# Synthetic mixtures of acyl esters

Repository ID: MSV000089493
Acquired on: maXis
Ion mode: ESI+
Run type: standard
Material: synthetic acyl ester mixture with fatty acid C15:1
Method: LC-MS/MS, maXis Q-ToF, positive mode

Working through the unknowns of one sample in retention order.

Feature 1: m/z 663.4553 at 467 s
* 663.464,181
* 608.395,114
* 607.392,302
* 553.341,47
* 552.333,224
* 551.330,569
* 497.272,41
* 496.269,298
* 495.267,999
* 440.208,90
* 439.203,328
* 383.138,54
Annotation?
Composition C42H64O4P+; not identified further.

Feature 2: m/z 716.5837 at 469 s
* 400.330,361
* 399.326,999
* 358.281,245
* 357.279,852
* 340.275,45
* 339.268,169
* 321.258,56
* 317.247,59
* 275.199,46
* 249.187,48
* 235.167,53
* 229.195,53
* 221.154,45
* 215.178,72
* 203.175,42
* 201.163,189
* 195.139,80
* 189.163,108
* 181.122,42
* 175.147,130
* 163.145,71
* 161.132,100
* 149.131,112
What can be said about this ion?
Best ion formula, uncertain: C44H78NO6+. This scan alone may not settle the call.

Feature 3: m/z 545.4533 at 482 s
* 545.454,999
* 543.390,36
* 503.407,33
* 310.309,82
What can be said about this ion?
Best ion formula, uncertain: C33H62NaO4+. This scan alone may not settle the call.

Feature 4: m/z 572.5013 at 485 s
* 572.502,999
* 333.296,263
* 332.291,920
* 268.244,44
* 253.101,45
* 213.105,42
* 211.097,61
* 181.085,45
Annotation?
Best ion formula, uncertain: C35H67NNaO3+. This ion alone may not settle the call. Confidence 0.64.
Peak assignments: 181.085: C10H13O3+; 332.291: C20H39NNaO+; 572.502: C35H67NNaO3+ (precursor)

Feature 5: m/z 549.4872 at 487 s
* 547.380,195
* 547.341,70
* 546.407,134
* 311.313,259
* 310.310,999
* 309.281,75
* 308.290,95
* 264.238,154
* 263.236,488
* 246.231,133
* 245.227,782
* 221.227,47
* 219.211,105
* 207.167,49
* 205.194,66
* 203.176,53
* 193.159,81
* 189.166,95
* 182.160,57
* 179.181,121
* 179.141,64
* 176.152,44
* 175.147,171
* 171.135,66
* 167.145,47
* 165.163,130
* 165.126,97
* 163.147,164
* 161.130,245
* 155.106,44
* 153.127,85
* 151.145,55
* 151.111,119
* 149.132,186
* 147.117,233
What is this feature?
Small ions: 165.163 C12H21+, 165.126 C11H17O+, 153.127 C10H17O+, 151.111 C10H15O+, 149.132 C11H17+.

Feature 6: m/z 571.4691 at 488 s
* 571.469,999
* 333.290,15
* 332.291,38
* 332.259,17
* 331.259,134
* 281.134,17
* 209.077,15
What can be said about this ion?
Likely formula C35H64O4 ([M+Na]+, ion C35H64NaO4+). Class: Fatty Acyls. This ion alone may not settle the call. Confidence 0.86.
Peak assignments: 209.077: C9H14NaO4+; 331.259: C20H36NaO2+; 571.469: C35H64NaO4+ (precursor)

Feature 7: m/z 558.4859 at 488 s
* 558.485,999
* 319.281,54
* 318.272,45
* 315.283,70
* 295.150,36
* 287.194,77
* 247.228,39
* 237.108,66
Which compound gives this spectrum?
Best ion formula, uncertain: C34H65NNaO3+. This ion alone may not settle the call.

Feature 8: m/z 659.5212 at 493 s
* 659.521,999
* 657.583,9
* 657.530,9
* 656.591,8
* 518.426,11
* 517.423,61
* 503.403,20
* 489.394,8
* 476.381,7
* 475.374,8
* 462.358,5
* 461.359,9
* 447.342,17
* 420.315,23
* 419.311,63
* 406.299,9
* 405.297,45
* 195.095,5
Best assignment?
Best ion formula, uncertain: C39H72NaO6+. This scan alone may not settle the call. Confidence 0.79.
Peak assignments: 405.297: C23H42NaO4+; 419.311: C24H44NaO4+; 447.342: C26H48NaO4+; 475.374: C28H52NaO4+; 517.423: C33H57O4+; 659.521: C39H72NaO6+ (precursor)

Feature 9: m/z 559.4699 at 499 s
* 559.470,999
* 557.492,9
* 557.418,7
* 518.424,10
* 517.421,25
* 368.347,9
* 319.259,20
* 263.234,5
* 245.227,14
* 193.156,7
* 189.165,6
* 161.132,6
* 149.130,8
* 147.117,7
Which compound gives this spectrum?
Best ion formula, uncertain: C34H64NaO4+. Confidence 0.78.
Peak assignments: 147.117: C11H15+; 161.132: C12H17+; 193.156: C11H22NaO+; 263.234: C16H32NaO+; 319.259: C19H36NaO2+; 517.421: C31H58NaO4+; 559.470: C34H64NaO4+ (precursor)
Structure candidates for C34H64O4 [M+Na]+, most likely first: 0.08 FAHFA 34:1, CCCCCCC=CCCCCCCCC(=O)OC(CCCCCCCCC)CCCCCCCC(=O)O; 0.08 12-hydroxy stearic acid-C16:1, CCCCCCC=CCCCCCCCC(=O)OC(CCCCCC)CCCCCCCCCCC(=O)O; 0.07 13-(9Z-hexadecenoyloxy)-octadecanoate, CCCCCCC=CCCCCCCCC(=O)OC(CCCCC)CCCCCCCCCCCC(=O)O; 0.06 5-(9Z-hexadecenoyloxy)-octadecanoate, CCCCCCC=CCCCCCCCC(=O)OC(CCCCCCCCCCCCC)CCCC(=O)O; 0.05 16-[(Z)-octadec-9-enoyl]oxyhexadecanoic acid, CCCCCCCCC=CCCCCCCCC(=O)OCCCCCCCCCCCCCCCC(=O)O; 0.66 something else

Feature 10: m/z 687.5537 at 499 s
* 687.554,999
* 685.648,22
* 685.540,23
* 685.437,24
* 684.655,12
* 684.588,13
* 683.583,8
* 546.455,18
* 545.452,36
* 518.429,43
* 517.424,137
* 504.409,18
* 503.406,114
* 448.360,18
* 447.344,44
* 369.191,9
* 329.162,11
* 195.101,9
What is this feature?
Best ion formula, uncertain: C41H76NaO6+. This scan alone may not settle the call. Confidence 0.71.
Peak assignments: 195.101: C11H15O3+; 503.406: C30H56NaO4+; 517.424: C33H57O4+; 545.452: C33H62NaO4+; 687.554: C41H76NaO6+ (precursor)

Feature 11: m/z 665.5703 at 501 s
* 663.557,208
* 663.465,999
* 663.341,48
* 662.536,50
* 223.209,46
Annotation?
Best ion formula, uncertain: C41H77O6+. This ion alone may not settle the call. Some main peaks are unassigned, so the spectrum may be mixed.

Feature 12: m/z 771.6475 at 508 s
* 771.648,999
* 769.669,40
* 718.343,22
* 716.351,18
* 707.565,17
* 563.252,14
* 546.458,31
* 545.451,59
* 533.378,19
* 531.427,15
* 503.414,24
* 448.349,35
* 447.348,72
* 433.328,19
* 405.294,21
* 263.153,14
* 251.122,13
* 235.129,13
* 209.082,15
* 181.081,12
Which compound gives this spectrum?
Best ion formula, uncertain: C49H87O6+. This scan alone may not settle the call.

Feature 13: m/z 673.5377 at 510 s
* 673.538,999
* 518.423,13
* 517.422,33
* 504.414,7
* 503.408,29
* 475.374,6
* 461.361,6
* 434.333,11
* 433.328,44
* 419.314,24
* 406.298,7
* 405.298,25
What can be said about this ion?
Best ion formula, uncertain: C42H73O6+. This scan alone may not settle the call. Confidence 0.64.
Peak assignments: 405.298: C25H41O4+; 419.314: C26H43O4+; 461.361: C29H49O4+; 503.408: C32H55O4+; 517.422: C33H57O4+; 673.538: C42H73O6+ (precursor)

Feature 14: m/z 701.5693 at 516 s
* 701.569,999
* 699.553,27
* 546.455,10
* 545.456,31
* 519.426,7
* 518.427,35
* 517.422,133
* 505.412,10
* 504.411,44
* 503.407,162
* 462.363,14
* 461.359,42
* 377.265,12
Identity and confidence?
Best ion formula, uncertain: C44H77O6+. This scan alone may not settle the call. Confidence 0.66.
Peak assignments: 503.407: C32H55O4+; 517.422: C33H57O4+; 701.569: C44H77O6+ (precursor)

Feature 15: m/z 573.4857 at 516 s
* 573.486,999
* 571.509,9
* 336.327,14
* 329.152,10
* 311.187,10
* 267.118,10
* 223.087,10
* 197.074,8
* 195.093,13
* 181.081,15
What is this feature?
Best ion formula, uncertain: C35H66NaO4+. This scan alone may not settle the call.

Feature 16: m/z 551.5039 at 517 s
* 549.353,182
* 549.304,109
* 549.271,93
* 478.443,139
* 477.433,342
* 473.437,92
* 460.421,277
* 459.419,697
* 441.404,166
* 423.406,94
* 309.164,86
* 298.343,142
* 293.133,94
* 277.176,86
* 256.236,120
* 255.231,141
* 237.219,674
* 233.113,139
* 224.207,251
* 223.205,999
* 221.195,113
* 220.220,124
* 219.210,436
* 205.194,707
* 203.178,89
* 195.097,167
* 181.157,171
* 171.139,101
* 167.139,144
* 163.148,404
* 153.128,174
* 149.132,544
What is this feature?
Composition C35H67O4+; not identified further.
